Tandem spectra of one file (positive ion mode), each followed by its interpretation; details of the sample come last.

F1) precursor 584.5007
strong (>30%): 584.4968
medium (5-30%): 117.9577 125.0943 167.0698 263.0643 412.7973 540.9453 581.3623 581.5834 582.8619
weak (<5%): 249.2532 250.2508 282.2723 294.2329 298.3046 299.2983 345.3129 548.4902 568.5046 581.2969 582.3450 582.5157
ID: Ion formula C36H67NNaO3+; adduct and structure open. Another ion of the same compound would help confirm this. It comes off at 13.3 min.

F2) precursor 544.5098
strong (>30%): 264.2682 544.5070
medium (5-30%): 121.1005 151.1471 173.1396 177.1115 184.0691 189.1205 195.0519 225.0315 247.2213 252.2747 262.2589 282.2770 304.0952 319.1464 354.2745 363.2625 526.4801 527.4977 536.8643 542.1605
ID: Tentative formulas, best first: C36H66NO2+ 0.26. It comes off at 13.3 min.

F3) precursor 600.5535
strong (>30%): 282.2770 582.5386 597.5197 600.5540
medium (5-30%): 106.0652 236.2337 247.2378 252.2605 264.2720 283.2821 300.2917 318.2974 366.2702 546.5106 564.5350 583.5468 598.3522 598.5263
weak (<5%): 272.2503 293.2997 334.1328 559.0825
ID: Tentative composition C36H74NO5+. It comes off at 13.6 min.

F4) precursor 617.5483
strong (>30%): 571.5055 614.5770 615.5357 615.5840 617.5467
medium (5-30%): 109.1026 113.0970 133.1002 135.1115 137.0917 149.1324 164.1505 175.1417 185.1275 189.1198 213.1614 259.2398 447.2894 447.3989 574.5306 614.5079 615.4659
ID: Losses from the precursor: C2H6O to 571.5055. By mass alone: 149.1324 C11H17+, 113.0970 C7H13O+. It comes off at 13.6 min.

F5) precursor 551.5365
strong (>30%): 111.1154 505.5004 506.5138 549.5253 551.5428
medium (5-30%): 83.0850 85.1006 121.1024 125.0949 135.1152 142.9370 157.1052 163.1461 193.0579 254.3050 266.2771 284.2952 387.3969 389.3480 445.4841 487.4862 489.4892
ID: Tentative composition C36H71O3+. Another ion of the same compound would help confirm this. It comes off at 13.7 min.

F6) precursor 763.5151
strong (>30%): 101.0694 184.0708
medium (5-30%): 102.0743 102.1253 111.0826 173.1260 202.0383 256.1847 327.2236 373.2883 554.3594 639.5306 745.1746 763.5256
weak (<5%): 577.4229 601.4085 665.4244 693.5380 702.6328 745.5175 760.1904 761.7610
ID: By mass alone: 102.1253 C6H16N+, 101.0694 C4H9N2O+. It comes off at 13.9 min.

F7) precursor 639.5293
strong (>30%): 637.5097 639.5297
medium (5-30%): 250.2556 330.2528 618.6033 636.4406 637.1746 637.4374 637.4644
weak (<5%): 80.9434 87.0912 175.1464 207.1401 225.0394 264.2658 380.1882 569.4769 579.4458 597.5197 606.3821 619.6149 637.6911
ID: By mass alone: 87.0912 C4H11N2+. It comes off at 14.1 min.

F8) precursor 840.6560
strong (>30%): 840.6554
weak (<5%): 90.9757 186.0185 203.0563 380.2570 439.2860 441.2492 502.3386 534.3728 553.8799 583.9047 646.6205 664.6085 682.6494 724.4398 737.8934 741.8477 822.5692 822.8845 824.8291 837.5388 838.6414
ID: A weak lead: HexCer 42:3;O4, C48H89NO10, [M+H]+. A better scan would help confirm this. Estimated probability 0.68. It comes off at 14.3 min.
Peaks: 840.6554 = C48H90NO10+ precursor | 682.6494 = C46H84NO2+ loss of C2H6O8 | 646.6205 = C46H80N+ loss of C2H10O10 | 502.3386 = C26H48NO8+

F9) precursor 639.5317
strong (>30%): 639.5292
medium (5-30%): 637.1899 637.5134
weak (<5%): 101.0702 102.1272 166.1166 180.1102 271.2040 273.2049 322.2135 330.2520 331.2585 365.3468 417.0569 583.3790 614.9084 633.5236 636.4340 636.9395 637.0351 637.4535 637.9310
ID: Tentative composition C40H72NaO4+. Another ion of the same compound would help confirm this. It comes off at 14.6 min.

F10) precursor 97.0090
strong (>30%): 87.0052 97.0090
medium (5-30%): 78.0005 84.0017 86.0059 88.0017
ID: Tentative composition C2H3F2O2+. Much of the strong signal is not assigned to this ion. It comes off at 14.7 min.

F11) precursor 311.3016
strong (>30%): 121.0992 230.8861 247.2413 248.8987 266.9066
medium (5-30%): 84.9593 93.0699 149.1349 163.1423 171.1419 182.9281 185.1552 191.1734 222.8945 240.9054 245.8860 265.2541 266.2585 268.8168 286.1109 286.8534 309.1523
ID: By mass alone: 93.0699 C7H9+. It comes off at 15.0 min.

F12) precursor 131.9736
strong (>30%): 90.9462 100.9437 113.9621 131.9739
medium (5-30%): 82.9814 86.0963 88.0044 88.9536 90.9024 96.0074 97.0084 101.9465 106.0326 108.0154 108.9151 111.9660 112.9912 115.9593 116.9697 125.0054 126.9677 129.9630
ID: Likely inorganic or metal-containing ion. Estimated probability 0.80. It comes off at 15.0 min.

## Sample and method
Species: Mus musculus
Acquired on: maXis
Run details: strain: C57Bl/6; method: reverse phase C18, ESI positive, maXis Impact HD; extract: ethanol-water (9:1); treatment: normal chow diet; antibiotics: none; genotype: wild type; time: 6 months; material: feces
Study: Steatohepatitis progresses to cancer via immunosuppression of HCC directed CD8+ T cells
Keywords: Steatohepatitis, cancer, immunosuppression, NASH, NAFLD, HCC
